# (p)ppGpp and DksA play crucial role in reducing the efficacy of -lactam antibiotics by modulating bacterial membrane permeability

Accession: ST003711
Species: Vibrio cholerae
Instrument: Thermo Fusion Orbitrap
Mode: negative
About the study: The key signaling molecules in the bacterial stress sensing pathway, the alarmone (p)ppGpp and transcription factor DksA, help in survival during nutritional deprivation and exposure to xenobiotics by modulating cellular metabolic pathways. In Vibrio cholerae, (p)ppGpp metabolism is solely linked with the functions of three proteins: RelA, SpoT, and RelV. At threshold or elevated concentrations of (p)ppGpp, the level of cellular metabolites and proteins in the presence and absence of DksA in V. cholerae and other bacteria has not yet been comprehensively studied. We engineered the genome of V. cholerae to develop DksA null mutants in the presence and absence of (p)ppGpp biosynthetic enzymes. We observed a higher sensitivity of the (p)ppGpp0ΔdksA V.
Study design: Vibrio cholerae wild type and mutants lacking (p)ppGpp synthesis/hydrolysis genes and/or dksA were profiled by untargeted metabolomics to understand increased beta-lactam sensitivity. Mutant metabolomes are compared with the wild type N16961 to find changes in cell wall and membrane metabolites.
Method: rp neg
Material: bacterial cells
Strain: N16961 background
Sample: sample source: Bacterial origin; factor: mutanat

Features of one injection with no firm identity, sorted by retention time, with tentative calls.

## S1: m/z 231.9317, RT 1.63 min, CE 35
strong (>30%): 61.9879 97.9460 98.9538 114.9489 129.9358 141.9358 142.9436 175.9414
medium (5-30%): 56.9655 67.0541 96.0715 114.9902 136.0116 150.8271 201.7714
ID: Likely inorganic or metal-containing ion. Estimated probability 0.80.

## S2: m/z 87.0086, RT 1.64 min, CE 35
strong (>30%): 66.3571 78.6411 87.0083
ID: Ion formula probably C3H3O3-. This ion alone may not settle the call. Much of the strong signal is not assigned to this ion.

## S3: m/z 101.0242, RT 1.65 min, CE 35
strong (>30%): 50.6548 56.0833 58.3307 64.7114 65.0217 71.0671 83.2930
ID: Composition C4H5O3-; not identified further. This scan alone may not settle the call. Much of the strong signal is not assigned to this ion.

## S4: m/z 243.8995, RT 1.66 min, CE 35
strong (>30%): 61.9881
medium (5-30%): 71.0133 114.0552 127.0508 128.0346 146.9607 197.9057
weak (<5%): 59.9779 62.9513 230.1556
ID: Likely inorganic or metal-containing ion. This scan alone may not settle the call. Estimated probability 0.78.

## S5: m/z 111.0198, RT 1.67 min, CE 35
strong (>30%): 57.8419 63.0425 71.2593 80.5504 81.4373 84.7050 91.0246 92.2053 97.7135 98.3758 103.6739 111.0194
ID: Ion formula probably C4H3N2O2-. Possibly formed in the source. Much of the strong signal is not assigned to this ion. The spectrum may be mixed.

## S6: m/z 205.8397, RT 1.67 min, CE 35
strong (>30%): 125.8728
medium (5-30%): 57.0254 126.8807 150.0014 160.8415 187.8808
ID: Likely inorganic or metal-containing ion. Estimated probability 0.80.

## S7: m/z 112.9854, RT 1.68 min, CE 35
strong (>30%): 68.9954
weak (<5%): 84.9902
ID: Precursor loses CO2 to 68.9954. [M-H]- of C2HF3O2; best candidate, uncertain: Trifluoroacetic acid, O=C(O)C(F)(F)F. Estimated probability 0.65.
Chance of each structure for C2HF3O2 [M-H]-: Trifluoroacetic acid, O=C(O)C(F)(F)F 0.65; something else 0.35

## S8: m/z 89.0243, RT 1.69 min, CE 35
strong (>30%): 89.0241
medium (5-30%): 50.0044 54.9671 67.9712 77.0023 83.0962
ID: Ion formula probably C3H5O3-. This scan alone may not settle the call.

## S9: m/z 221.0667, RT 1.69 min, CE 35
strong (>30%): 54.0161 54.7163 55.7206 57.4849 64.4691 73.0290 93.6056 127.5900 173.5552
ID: Ion formula probably C8H13O7-. This scan alone may not settle the call. Much of the strong signal is not assigned to this ion.

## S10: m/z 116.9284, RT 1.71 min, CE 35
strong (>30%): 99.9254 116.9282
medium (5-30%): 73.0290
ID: Likely inorganic or metal-containing ion. Estimated probability 0.65.

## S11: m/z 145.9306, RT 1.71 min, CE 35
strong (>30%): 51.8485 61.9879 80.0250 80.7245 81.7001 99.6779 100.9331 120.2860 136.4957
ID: Likely inorganic or metal-containing ion. This scan alone may not settle the call. Estimated probability 0.78.

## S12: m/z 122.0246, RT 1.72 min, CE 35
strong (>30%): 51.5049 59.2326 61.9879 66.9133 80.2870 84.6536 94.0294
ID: Precursor loses CO to 94.0294. Ion formula probably C6H4NO2-. This scan alone may not settle the call. Much of the strong signal is not assigned to this ion.

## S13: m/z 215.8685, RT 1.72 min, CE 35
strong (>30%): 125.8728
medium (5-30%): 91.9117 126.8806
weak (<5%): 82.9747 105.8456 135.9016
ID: Likely inorganic or metal-containing ion. Estimated probability 0.80.

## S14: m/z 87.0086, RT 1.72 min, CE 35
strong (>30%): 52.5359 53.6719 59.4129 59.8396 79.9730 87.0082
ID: Composition C3H3O3-; not identified further. Possibly formed in the source. Much of the strong signal is not assigned to this ion.

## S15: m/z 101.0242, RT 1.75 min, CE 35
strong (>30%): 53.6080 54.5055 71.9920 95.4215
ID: Composition C4H5O3-; not identified further. This scan alone may not settle the call. Much of the strong signal is not assigned to this ion.

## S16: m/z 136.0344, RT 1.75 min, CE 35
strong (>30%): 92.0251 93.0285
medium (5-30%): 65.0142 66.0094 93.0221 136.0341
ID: C5H3N4O-; most likely C5H4N4O as [M-H]-. No structure assigned. Class: Imidazopyrimidines. The selected precursor is its M+1 isotope peak. Estimated probability 0.93.

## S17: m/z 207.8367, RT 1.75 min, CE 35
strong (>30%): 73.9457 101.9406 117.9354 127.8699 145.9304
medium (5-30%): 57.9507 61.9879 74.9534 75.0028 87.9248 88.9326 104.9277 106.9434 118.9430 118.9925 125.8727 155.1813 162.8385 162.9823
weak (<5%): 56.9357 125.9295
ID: Likely inorganic or metal-containing ion. Estimated probability 0.80. The spectrum may be mixed.

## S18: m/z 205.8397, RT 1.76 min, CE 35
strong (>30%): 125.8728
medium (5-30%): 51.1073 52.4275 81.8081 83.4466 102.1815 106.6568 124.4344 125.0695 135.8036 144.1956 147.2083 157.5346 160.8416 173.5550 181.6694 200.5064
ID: Likely inorganic or metal-containing ion. This scan alone may not settle the call. Estimated probability 0.78.

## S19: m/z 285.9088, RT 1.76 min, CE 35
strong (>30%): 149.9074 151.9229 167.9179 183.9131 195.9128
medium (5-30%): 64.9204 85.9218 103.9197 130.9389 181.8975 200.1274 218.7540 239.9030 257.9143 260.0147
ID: Likely inorganic or metal-containing ion. Estimated probability 0.80.
